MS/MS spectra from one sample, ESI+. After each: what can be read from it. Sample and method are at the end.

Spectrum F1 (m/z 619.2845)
peak_mz: 105.0695 | h: 20 | annotation: C8H9+; peak_mz: 120.9663 | h: 22; peak_mz: 125.0960 | h: 13 | annotation: C8H13O+; peak_mz: 135.0821 | h: 19; peak_mz: 135.1174 | h: 15 | annotation: C10H15+; peak_mz: 147.1184 | h: 13; peak_mz: 165.0909 | h: 19 | annotation: C10H13O2+; peak_mz: 176.0421 | h: 13; peak_mz: 176.9935 | h: 30; peak_mz: 180.0384 | h: 18; peak_mz: 185.0438 | h: 12 | annotation: C8H9O5+; peak_mz: 189.0164 | h: 16; peak_mz: 203.0546 | h: 22 | annotation: C8H11O6+; peak_mz: 246.1408 | h: 26; peak_mz: 246.9900 | h: 19; peak_mz: 249.1353 | h: 13; peak_mz: 263.1996 | h: 19; peak_mz: 265.0039 | h: 100; peak_mz: 279.0120 | h: 14; peak_mz: 283.0188 | h: 71; peak_mz: 323.1793 | h: 18; peak_mz: 337.2713 | h: 25; peak_mz: 357.0605 | h: 21; peak_mz: 413.2297 | h: 14; peak_mz: 439.2220 | h: 29 | annotation: C21H37NaO6P+; peak_mz: 454.1122 | h: 12; peak_mz: 457.2266 | h: 25; peak_mz: 531.1060 | h: 13
Interpretation: A weak lead: LPI 18:2, C27H49O12P, [M+Na]+. Elutes at 662 s.

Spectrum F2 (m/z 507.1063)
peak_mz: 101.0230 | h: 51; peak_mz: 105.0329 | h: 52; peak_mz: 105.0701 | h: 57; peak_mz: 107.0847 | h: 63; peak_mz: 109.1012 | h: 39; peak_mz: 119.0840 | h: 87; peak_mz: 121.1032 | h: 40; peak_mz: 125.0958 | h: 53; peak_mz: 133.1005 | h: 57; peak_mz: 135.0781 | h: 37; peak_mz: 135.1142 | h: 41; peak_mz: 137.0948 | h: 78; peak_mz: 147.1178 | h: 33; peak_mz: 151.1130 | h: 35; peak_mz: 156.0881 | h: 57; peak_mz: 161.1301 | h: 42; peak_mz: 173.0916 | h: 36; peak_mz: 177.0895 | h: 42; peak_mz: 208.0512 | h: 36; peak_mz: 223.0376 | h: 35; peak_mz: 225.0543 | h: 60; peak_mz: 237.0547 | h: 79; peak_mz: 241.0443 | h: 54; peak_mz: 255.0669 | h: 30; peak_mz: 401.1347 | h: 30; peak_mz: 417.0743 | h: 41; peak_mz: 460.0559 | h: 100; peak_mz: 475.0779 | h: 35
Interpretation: Mass differences fit CH4O to 475.0779. By mass alone: 109.1012 C8H13+, 105.0701 C8H9+, 101.0230 C4H5O3+. Elutes at 661 s.

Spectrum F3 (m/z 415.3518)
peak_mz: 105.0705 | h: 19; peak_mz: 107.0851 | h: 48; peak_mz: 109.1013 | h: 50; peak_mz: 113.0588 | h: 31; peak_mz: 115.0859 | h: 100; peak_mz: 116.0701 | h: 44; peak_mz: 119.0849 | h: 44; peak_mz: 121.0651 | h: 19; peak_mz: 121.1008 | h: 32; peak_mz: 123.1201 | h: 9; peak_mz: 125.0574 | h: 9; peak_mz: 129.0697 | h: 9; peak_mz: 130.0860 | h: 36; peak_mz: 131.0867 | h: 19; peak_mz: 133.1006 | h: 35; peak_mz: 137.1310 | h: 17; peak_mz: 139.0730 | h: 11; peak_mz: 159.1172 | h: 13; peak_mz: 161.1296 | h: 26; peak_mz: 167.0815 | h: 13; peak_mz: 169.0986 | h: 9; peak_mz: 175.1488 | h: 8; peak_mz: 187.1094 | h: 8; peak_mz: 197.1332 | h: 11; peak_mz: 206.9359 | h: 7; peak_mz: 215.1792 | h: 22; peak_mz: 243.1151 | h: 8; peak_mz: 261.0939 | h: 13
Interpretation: Tentative formulas, best first: C23H47N2O4+ (score 0.55, explains 84%). Top candidate: [M+H]+ of C23H46N2O4. Under C23H47N2O4+: main product ions: 215.1792 C16H23+, 197.1332 C15H17+, 187.1094 C13H15O+, 175.1488 C13H19+, 167.0815 C8H11N2O2+, 159.1172 C12H15+, 137.1310 C10H17+, 130.0860 C6H12NO2+, 129.0697 C10H9+, 121.0651 C8H9O+, 119.0849 C9H11+, 116.0701 C5H10NO2+, 115.0859 C5H11N2O+, 113.0588 C6H9O2+, 109.1013 C8H13+, 107.0851 C8H11+, 105.0705 C8H9+. Elutes at 662 s.

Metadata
Source: Oldenlandia diffusa
Acquired on: 6545 Q-TOF LC/MS
Study design: Herbal medicine extract of Oldenlandia diffusa (BHSSC) was prepared with 50% ethanol and profiled by LC-Q-TOF in positive ion mode. Five replicate data-dependent acquisition runs are provided with no comparison groups.
Preparation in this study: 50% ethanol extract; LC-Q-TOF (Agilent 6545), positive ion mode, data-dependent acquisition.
Material: herbal medicine (traditional Chinese medicine) extract
Extract: 50% ethanol
Dataset: TCM BHSSC 50% EtOH extract Positive ion data
Tags: TCM, 50% EtOH extract
Repository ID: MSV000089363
